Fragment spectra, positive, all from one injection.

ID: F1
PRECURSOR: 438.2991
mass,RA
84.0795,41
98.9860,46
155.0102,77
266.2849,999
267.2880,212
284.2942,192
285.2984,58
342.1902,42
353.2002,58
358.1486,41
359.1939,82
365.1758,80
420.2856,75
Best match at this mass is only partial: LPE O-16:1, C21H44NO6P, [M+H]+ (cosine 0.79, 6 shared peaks). Tentative formulas, best first: C21H45NO6P+, score 0.67; C28H40NO3+, score 0.30. If right, neutral C21H44NO6P, [M+H]+. Retention time: 430 s.

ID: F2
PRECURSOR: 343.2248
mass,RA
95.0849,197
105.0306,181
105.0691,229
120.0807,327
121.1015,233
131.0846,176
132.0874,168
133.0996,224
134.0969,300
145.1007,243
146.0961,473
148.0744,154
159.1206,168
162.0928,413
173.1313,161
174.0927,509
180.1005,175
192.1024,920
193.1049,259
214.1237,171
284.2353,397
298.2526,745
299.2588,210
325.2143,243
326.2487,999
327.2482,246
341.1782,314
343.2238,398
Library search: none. No confident formula. Neutral losses: H2O to 325.2143. Low-mass fragments fit 145.1007 C11H13+, 134.0969 C9H12N+, 120.0807 C8H10N+. Commonly read as 120.0807 (phenylalanine immonium), though other structures fit. Retention time: 434 s.

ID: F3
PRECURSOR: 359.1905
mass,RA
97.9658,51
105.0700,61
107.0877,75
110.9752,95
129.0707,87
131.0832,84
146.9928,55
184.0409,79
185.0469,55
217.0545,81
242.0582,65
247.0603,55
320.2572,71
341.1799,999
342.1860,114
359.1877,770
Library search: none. No confident formula. Neutral losses: H2O to 341.1799. Low-mass fragments fit 105.0700 C8H9+. Retention time: 436 s.

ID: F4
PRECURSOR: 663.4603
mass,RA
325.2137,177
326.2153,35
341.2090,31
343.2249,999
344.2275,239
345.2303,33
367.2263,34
Ion formula probably C40H64NaO6+. This scan alone may not settle the call. Retention time: 438 s.

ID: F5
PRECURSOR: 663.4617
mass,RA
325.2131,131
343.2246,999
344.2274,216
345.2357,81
Ion formula probably C40H64NaO6+. This scan alone may not settle the call. Retention time: 440 s.

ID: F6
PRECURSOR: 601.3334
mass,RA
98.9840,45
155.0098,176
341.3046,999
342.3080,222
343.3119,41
Assigned ions: 341.3046 C21H41O3+, 155.0098 C3H8O5P+, 98.9840 H4O4P+. Probably LPI 18:0, C27H53O12P, as [M+H]+. Retention time: 449 s.

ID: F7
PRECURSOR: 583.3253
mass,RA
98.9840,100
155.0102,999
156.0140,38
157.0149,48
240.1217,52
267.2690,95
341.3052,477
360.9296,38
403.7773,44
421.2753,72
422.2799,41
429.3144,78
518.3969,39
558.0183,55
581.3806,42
Fragment formulas: 429.3144 C24H46O4P+, 341.3052 C21H41O3+, 267.2690 C18H35O+, 155.0102 C3H8O5P+, 98.9840 H4O4P+. Probably LPI 18:0, C27H53O12P, as [M+H-H2O]+. Retention time: 450 s.

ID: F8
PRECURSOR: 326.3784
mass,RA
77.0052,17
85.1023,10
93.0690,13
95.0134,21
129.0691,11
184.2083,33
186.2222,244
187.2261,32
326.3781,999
Ion formula C22H48N+; adduct and structure open. Likely class: Organonitrogen compounds. This scan alone may not settle the call. Retention time: 467 s.

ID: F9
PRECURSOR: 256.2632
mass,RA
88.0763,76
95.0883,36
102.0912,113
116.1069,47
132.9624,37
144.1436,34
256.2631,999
[M+H]+ of C16H33NO; probably Palmitamide, CCCCCCCCCCCCCCCC(N)=O or a near isomer. Retention time: 497 s.
Possible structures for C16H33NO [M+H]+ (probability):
- Palmitamide, CCCCCCCCCCCCCCCC(N)=O: 0.74
- none of these: 0.26

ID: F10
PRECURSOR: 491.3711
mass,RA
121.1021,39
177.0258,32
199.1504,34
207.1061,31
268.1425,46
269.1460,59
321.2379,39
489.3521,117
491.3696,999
Ion formula probably C28H52NaO5+. This ion alone may not settle the call. Retention time: 534 s.

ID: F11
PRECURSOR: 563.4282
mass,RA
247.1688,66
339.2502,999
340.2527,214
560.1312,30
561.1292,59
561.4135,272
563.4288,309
Likely formula C32H60O6 ([M+Na]+, ion C32H60NaO6+). Retention time: 542 s.

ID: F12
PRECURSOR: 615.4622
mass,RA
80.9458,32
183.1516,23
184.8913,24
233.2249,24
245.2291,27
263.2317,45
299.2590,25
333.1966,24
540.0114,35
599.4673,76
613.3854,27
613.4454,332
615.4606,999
Ion formula probably C36H64NaO6+. This scan alone may not settle the call. Retention time: 549 s.

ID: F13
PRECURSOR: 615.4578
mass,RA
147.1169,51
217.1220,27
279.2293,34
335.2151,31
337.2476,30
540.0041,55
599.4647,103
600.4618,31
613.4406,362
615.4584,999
Ion formula probably C36H64NaO6+. This scan alone may not settle the call. Retention time: 550 s.

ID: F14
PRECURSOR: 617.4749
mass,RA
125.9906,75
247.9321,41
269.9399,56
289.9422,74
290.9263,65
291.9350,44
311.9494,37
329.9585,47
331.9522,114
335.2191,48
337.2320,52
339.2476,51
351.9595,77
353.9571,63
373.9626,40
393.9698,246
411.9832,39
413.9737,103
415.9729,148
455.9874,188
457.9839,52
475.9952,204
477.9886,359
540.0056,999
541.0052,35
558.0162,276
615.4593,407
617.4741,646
Ion formula probably C36H66NaO6+. This scan alone may not settle the call. Much of the strong signal is not assigned to this ion. Retention time: 563 s.

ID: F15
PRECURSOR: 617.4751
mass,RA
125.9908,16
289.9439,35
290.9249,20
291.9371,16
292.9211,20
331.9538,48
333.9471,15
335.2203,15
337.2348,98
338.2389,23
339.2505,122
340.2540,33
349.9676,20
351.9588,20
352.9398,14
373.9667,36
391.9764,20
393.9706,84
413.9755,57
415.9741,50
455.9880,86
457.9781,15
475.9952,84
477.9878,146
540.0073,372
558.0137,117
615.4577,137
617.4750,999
Ion formula probably C36H66NaO6+. This scan alone may not settle the call. Retention time: 570 s.

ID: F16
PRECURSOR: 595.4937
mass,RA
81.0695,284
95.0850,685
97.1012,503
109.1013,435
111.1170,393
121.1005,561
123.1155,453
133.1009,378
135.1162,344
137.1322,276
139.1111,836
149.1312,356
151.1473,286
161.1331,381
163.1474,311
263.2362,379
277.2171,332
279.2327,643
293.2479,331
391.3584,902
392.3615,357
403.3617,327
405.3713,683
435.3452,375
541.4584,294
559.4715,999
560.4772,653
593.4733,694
Ion formula probably C36H67O6+. Retention time: 571 s.
Possible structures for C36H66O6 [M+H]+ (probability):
- 13,24-dioxohexatriacontanedioic acid, O=C(O)CCCCCCCCCCCC(=O)CCCCCCCCCCC(=O)CCCCCCCCCCCC(=O)O: 0.04
- CCCCCCC(O)CC=CCCCCCCC(C(=O)O)C(=CCCCCCCCCO)CCCCCCCC(=O)O: 0.03
- none of these: 0.93

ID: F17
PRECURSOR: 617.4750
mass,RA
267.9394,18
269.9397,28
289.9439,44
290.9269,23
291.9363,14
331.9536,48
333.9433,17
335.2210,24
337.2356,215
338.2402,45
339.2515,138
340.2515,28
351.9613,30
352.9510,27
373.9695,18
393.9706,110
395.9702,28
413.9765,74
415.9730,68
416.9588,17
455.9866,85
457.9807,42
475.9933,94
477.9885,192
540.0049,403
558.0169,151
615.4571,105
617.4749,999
Ion formula probably C36H66NaO6+. This scan alone may not settle the call. Retention time: 572 s.

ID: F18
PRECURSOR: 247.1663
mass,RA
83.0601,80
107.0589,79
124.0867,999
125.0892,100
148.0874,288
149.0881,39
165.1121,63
Assigned ions: 148.0874 C8H10N3+, 124.0867 C6H10N3+, 83.0601 C4H7N2+. Ion formula probably C12H19N6+. Retention time: 586 s.

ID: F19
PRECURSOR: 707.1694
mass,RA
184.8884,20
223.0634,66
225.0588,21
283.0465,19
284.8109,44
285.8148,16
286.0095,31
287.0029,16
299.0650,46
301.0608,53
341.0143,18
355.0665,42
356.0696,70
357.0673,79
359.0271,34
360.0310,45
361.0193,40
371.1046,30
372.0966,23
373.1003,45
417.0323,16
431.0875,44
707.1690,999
Reads as siloxane background ion. This scan alone may not settle the call. Retention time: 598 s.

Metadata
Source: Homo sapiens
Instrument: maXis
Study design: Plasma from people with and without HIV, with and without major depressive disorder (MDD), was analysed to test a low-biomass protocol. Groups cross HIV status, AIDS status and MDD history, with extraction blanks run on two plates.
Clinical group: HIV+, Current MDD
Mdd onset: After HIV
Material: blood plasma
Project: HNRC Plasma Samples - HIV+ and Control Patients - U19
Repository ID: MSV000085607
